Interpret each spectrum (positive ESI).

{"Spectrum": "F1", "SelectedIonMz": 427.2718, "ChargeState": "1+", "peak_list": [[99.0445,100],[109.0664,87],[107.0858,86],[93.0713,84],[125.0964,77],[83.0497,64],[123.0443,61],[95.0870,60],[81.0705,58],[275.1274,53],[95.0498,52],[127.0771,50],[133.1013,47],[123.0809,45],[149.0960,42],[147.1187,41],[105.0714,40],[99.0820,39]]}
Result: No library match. Formula: undetermined. Small ions: 123.0443 C7H7O2+, 107.0858 C8H11+, 99.0445 C5H7O2+, 83.0497 C5H7O+, 81.0705 C6H9+. Eluted at 3.7 min.

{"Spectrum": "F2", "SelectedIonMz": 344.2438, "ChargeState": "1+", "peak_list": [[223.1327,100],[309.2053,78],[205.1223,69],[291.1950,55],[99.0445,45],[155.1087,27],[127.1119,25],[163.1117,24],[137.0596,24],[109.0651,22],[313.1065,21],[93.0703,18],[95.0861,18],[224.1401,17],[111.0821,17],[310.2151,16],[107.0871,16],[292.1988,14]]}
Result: Likely formula C18H30O5 ([M+NH4]+, ion C18H34NO5+). Eluted at 3.7 min.

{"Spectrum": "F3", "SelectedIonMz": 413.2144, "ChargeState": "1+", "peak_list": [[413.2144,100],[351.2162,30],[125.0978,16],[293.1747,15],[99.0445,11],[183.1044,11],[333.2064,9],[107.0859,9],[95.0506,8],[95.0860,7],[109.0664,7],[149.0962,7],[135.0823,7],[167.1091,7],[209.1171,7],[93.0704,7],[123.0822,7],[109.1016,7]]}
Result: Best ion formula, uncertain: C19H34NaO8+. This ion alone may not settle the call. Eluted at 3.6 min.

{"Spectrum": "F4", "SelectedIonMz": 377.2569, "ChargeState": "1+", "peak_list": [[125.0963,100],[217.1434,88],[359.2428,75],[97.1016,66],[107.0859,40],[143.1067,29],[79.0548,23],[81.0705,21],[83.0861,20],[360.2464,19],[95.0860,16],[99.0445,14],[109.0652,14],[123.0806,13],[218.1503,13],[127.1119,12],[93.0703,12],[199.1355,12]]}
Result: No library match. Formula: undetermined. Small ions: 143.1067 C8H15O2+, 107.0859 C8H11+, 97.1016 C7H13+, 81.0705 C6H9+, 79.0548 C6H7+. Eluted at 3.6 min.

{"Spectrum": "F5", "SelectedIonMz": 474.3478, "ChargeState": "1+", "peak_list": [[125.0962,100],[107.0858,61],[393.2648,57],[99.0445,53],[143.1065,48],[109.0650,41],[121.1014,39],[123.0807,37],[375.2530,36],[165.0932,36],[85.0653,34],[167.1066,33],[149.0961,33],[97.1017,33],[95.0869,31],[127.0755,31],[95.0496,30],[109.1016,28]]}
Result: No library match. Formula: undetermined. Small ions: 149.0961 C10H13O+, 109.0650 C7H9O+, 107.0858 C8H11+, 99.0445 C5H7O2+, 85.0653 C5H9O+. Eluted at 3.6 min.

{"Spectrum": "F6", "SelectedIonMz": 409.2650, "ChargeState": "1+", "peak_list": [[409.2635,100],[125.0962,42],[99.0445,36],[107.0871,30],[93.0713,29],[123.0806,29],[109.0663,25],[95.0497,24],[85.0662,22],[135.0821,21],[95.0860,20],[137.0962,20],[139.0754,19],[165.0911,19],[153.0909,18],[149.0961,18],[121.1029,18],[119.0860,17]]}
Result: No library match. Formula: undetermined. Small ions: 137.0962 C9H13O+, 119.0860 C9H11+, 99.0445 C5H7O2+, 95.0860 C7H11+, 95.0497 C6H7O+. Eluted at 3.5 min.

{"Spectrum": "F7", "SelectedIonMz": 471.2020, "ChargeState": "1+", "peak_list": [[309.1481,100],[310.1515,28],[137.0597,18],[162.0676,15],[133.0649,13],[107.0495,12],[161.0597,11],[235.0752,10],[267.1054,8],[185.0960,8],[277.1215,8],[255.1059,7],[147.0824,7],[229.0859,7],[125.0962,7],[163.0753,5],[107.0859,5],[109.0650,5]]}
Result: Best ion formula, uncertain: C26H31O8+. Eluted at 3.6 min.

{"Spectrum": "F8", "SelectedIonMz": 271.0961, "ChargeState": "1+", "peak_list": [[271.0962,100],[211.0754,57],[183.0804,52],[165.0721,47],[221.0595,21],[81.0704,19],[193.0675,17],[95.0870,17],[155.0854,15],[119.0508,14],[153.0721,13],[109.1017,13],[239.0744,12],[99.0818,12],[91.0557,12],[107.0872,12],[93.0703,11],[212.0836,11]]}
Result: Main product ions: 221.0595 C15H9O2+, 211.0754 C14H11O2+, 183.0804 C13H11O+, 155.0854 C12H11+, 93.0703 C7H9+, 81.0704 C6H9+. Likely formula C16H14O4 ([M+H]+, ion C16H15O4+). Eluted at 3.5 min.

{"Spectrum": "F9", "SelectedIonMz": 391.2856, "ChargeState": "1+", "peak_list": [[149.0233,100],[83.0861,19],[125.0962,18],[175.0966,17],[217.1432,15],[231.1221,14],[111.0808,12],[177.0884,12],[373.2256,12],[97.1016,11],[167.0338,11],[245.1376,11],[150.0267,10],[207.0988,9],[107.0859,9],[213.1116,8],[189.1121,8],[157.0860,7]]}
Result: Best ion formula, uncertain: C24H39O4+. Class: Benzene and substituted derivatives. Eluted at 3.5 min.

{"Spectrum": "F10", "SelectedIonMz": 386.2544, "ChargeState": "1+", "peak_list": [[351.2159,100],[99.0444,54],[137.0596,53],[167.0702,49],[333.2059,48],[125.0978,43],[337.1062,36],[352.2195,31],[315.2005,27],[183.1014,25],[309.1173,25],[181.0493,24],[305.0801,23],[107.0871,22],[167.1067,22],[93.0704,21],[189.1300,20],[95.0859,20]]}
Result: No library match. Ranked ion formulas (unconfirmed): C20H36NO6+ 0.25. Small ions: 99.0444 C5H7O2+, 95.0859 C7H11+, 93.0704 C7H9+. Eluted at 3.7 min.

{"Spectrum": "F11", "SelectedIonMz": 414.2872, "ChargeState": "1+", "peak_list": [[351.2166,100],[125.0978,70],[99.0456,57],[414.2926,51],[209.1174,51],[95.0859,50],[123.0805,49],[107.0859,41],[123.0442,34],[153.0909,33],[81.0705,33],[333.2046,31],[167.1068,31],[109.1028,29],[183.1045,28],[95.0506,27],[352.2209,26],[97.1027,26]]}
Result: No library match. Formula: undetermined. Small ions: 123.0442 C7H7O2+, 107.0859 C8H11+, 95.0859 C7H11+, 81.0705 C6H9+. Eluted at 3.7 min.

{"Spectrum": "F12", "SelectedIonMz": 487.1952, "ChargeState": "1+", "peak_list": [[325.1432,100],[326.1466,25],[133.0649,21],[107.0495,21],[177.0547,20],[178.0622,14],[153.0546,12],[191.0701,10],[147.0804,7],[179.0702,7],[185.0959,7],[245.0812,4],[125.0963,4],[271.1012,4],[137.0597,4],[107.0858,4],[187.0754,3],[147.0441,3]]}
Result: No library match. Ranked ion formulas (unconfirmed): C26H31O9+ 0.79. Under C26H31O9+: assigned ions: 325.1432 C20H21O4+, 177.0547 C10H9O3+, 133.0649 C9H9O+, 107.0495 C7H7O+. Neutral losses: C6H10O5 to 325.1432. Eluted at 3.7 min.

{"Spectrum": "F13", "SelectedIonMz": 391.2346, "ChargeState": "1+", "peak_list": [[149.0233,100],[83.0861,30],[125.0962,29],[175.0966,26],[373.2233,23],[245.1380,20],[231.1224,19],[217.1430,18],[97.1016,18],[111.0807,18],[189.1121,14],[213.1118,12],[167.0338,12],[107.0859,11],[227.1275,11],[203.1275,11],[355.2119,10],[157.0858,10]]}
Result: Best ion formula, uncertain: C19H35O8+. Eluted at 3.6 min.

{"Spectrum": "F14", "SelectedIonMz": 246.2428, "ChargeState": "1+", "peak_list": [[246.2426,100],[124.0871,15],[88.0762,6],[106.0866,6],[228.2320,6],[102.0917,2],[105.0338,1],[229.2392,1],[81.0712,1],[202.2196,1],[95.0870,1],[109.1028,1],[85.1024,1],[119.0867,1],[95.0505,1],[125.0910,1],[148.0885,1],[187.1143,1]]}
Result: Ion formula C14H32NO2+; adduct and structure open. Eluted at 3.7 min.

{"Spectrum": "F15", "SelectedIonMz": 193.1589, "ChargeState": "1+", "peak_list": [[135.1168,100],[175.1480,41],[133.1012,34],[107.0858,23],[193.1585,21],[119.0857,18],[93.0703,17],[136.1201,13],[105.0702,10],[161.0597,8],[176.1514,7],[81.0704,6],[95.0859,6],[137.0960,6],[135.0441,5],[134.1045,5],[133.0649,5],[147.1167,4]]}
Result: Likely formula C13H20O ([M+H]+, ion C13H21O+). Eluted at 3.5 min.
Chance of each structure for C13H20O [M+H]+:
5% Ionone, CC(=O)C=CC1C(C)=CCCC1(C)C
5% 1-(3-methyl-6-prop-1-en-2-ylcyclohex-2-en-1-yl)propan-2-one, C=C(C)C1CCC(C)=CC1CC(C)=O
4% pseudoionone, CC(=O)C=CC=C(C)CCC=C(C)C
86% not listed

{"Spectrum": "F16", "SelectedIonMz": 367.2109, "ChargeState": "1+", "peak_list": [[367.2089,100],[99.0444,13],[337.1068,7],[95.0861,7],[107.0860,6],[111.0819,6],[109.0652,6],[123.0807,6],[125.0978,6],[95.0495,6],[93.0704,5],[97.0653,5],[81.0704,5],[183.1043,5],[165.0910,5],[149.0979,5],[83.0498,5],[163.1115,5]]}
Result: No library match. Formula: undetermined. Small ions: 109.0652 C7H9O+, 107.0860 C8H11+, 99.0444 C5H7O2+, 95.0861 C7H11+, 95.0495 C6H7O+. Eluted at 3.6 min.

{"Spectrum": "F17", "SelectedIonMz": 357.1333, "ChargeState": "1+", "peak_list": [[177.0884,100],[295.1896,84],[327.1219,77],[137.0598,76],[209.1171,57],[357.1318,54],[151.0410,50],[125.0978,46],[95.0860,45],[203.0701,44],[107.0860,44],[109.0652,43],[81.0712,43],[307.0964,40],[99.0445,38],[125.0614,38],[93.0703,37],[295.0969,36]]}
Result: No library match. Formula: undetermined. Neutral losses: CH2O to 327.1219. Small ions: 109.0652 C7H9O+, 107.0860 C8H11+, 99.0445 C5H7O2+, 95.0860 C7H11+, 93.0703 C7H9+. Eluted at 3.5 min.

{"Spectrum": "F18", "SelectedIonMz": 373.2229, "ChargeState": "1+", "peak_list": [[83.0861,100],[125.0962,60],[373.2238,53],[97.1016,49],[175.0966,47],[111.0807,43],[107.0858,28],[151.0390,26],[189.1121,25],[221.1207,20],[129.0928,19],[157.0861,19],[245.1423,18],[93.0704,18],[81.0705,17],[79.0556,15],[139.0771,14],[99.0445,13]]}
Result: Best ion formula, uncertain: C19H33O7+. This scan alone may not settle the call. Eluted at 3.6 min.

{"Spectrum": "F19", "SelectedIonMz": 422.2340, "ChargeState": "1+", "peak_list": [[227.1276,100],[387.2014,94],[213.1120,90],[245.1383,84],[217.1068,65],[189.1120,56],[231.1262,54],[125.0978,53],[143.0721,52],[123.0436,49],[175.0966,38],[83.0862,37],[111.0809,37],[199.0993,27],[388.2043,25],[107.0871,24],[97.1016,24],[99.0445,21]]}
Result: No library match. Formula: undetermined. Small ions: 111.0809 C7H11O+, 99.0445 C5H7O2+, 97.1016 C7H13+, 83.0862 C6H11+. Eluted at 3.6 min.

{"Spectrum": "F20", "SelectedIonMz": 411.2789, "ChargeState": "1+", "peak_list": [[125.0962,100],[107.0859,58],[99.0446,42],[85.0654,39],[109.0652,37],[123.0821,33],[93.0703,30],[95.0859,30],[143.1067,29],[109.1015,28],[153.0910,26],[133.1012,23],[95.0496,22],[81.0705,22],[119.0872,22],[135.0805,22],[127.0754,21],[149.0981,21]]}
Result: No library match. Formula: undetermined. Small ions: 109.0652 C7H9O+, 107.0859 C8H11+, 99.0446 C5H7O2+, 93.0703 C7H9+, 85.0654 C5H9O+. Eluted at 3.6 min.

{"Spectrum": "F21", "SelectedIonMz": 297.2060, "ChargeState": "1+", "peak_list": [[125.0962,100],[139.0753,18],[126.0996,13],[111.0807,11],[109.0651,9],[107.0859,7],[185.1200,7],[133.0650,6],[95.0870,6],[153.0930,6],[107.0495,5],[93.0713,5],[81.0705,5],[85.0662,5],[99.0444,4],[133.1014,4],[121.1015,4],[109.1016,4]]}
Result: Best ion formula, uncertain: C17H29O4+. Eluted at 3.8 min.

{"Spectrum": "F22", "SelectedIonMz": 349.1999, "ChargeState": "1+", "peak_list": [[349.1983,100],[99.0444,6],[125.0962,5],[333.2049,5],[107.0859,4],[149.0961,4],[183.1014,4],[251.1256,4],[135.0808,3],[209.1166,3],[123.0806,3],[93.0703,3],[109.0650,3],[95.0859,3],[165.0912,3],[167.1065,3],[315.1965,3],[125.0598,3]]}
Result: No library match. Ranked ion formulas (unconfirmed): C20H29O5+ 0.48. Small ions: 109.0650 C7H9O+, 107.0859 C8H11+, 99.0444 C5H7O2+, 95.0859 C7H11+, 93.0703 C7H9+. Eluted at 3.7 min.

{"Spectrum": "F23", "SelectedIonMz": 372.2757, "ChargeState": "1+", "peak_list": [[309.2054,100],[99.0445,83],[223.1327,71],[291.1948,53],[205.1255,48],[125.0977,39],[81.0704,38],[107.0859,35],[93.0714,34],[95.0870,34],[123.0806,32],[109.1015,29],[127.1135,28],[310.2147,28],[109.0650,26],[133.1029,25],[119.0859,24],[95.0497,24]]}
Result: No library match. Ranked ion formulas (unconfirmed): C20H38NO5+ 0.10. Small ions: 109.1015 C8H13+, 109.0650 C7H9O+, 107.0859 C8H11+, 99.0445 C5H7O2+, 81.0704 C6H9+. Eluted at 3.7 min.

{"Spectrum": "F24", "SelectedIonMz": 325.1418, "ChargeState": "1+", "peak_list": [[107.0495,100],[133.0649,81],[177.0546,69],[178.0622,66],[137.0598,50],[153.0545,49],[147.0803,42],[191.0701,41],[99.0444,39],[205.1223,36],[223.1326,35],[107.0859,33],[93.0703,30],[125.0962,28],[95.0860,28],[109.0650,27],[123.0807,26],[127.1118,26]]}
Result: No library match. Ranked ion formulas (unconfirmed): C20H21O4+ 0.32; C13H26O7P+ 0.21. Small ions: 107.0859 C8H11+, 107.0495 C7H7O+, 99.0444 C5H7O2+, 95.0860 C7H11+, 93.0703 C7H9+. Eluted at 3.7 min.

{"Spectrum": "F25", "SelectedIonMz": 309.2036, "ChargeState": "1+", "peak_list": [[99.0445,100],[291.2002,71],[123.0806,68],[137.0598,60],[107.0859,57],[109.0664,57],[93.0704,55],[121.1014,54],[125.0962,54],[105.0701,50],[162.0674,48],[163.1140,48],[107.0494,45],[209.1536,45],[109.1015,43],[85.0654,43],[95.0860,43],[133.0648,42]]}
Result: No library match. Formula: undetermined. Small ions: 107.0859 C8H11+, 107.0494 C7H7O+, 105.0701 C8H9+, 99.0445 C5H7O2+, 93.0704 C7H9+. Eluted at 3.6 min.

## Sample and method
Source given for the study: Bike
Mass spectrometer: Q Exactive
Study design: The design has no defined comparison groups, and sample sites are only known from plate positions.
Preparation in this study: Surfaces swabbed with prewashed 50% ethanol swabs; data-dependent MS/MS on a Q Exactive.
Extract: 50% ethanol swab
Setting: bike and helmet surfaces
Material: swab of bike, helmet or lock surface
Project: Wide MS Course Human Habitat Group 1
MassIVE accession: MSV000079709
